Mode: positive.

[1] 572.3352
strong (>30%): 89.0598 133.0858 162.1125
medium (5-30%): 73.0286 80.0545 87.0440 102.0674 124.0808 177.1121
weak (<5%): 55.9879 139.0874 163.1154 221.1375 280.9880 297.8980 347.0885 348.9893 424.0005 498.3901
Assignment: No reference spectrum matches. No confident formula. Low-mass fragments fit 162.1125 C7H16NO3+, 133.0858 C6H13O3+, 89.0598 C4H9O2+, 87.0440 C4H7O2+, 73.0286 C3H5O2+. Often a marker: 133.0858 (polyethylene glycol unit), 89.0598 (polyethylene glycol unit); isomers are possible. Retention 5.8 min.

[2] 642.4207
strong (>30%): 89.0596 133.0857 151.0757 [C9H11O2+] 431.3537 [C28H47O3+]
medium (5-30%): 57.9478 73.0287 [C3H5O2+] 80.0546 87.0442 [C4H7O2+] 177.0912 [C11H13O2+] 191.1071 [C12H15O2+] 230.1158 231.1394 238.2549 269.2266 [C20H29+] 413.3360 432.3565 500.5106 556.6478
Assignment: Likely formula C34H56O10 ([M+NH4]+, ion C34H60NO10+). This scan alone may not settle the call. Retention 5.9 min.

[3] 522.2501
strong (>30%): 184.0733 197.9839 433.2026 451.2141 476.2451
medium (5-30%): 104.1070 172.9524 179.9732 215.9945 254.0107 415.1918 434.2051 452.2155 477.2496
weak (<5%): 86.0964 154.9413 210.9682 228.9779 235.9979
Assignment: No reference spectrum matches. No confident formula. Mass differences fit CH2O2 to 476.2451. Low-mass fragments fit 104.1070 C5H14NO+. Retention 6.3 min.

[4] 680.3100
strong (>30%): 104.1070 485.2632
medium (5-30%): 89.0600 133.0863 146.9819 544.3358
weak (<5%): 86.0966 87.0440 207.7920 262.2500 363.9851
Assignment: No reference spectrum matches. No confident formula. Low-mass fragments fit 133.0863 C6H13O3+, 104.1070 C5H14NO+, 89.0600 C4H9O2+. Often a marker: 104.1070 (choline), 89.0600 (polyethylene glycol unit); isomers are possible. Retention 6.4 min.

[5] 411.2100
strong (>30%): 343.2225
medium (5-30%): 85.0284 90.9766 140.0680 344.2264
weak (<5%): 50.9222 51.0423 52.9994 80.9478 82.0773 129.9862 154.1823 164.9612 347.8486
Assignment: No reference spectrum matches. Formula candidates: C18H32N2NaO7+, score 0.17. Low-mass fragments fit 85.0284 C4H5O2+. Retention 6.4 min.

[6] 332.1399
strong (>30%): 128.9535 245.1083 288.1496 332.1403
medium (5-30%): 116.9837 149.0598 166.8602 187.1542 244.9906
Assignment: Likely formula C17H18FN3O3 ([M+H]+, ion C17H19FN3O3+). Retention 11.9 min.

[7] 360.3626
strong (>30%): 360.3619 [C25H46N+ precursor]
medium (5-30%): 58.0656 [C3H8N+] 91.0542 [C7H7+] 184.8892 268.3004 [C18H38N+ (loss of C7H8)]
Assignment: Likely Cetalkonium, CCCCCCCCCCCCCCCC[N+](C)(C)Cc1ccccc1 or a close isomer (C25H46N, [M]+). Retention 8.2 min.
Candidates for C25H46N [M]+, with the chance of each: Cetalkonium, CCCCCCCCCCCCCCCC[N+](C)(C)Cc1ccccc1 (0.90); none of these (0.10)

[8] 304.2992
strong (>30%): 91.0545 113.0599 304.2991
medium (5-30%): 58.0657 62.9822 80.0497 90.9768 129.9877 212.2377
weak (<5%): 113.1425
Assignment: [M]+ of C21H38N: Benzododecinium, CCCCCCCCCCCC[N+](C)(C)Cc1ccccc1, or an isomer much like it. Retention 9.0 min.

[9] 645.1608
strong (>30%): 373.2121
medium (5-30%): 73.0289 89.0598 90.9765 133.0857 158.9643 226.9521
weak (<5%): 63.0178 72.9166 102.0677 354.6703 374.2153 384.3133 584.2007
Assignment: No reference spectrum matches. No confident formula. Low-mass fragments fit 133.0857 C6H13O3+, 89.0598 C4H9O2+, 73.0289 C3H5O2+. Often a marker: 89.0598 (polyethylene glycol unit); isomers are possible. Retention 7.6 min.

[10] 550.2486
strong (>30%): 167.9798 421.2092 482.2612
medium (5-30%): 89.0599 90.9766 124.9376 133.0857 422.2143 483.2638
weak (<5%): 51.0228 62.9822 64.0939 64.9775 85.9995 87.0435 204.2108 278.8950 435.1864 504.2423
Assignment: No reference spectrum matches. No confident formula. Low-mass fragments fit 133.0857 C6H13O3+, 89.0599 C4H9O2+. Retention 6.3 min.

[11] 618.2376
strong (>30%): 89.0597 [C4H9O2+] 167.9798 421.2086 482.2618 [C22H44NO6S2+]
medium (5-30%): 62.9820 64.9778 73.0289 [C3H5O2+] 80.0544 87.0443 [C4H7O2+] 90.9769 102.0675 133.0856 [C6H13O3+] 177.1116 [C8H17O4+] 288.9218 422.2136 483.2662 517.1913
weak (<5%): 60.8996 73.0648 [C4H9O+] 185.9912 198.7854
Assignment: Tentative composition C26H45NNaO10S2+. This spectrum alone may not be enough to confirm it. Retention 6.3 min.

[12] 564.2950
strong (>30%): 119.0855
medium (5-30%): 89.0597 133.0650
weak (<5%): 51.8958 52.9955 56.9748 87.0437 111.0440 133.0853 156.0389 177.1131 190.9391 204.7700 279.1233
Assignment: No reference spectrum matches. Formula candidates: C28H47NNaO7S+, score 0.11. Low-mass fragments fit 119.0855 C9H11+, 89.0597 C4H9O2+. Retention 7.3 min.

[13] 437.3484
strong (>30%): 158.0924 [C6H12N3O2+] 437.3492 [C24H45N4O3+ precursor]
medium (5-30%): 60.0812 [C3H10N+] 67.0545 [C5H7+] 70.0655 [C4H8N+] 81.0699 [C6H9+] 85.0285 [C4H5O2+] 90.9764 91.0543 [C7H7+] 93.0697 [C7H9+] 95.0855 [C7H11+] 107.0856 [C8H11+] 112.0866 [C5H10N3+] 115.0864 [C5H11N2O+] 116.0706 [C5H10NO2+] 119.0855 [C9H11+] 175.1189 [C6H15N4O2+] 191.1795 [C14H23+] 217.1954 [C16H25+] 379.2469
weak (<5%): 133.1011 [C10H13+] 135.1167 [C10H15+]
Assignment: Likely the lipid FA 18:2 amide of arginine (C24H44N4O3, [M+H]+). Retention 5.9 min.

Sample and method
Species: Homo sapiens
Instrument: Q Exactive
Preparation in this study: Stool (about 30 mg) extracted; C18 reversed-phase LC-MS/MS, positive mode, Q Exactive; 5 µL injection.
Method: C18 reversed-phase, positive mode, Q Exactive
Clinical group: inflammatory bowel disease
Material: feces
Project: SEED - Hyperbaric
Keywords: stool
Accession: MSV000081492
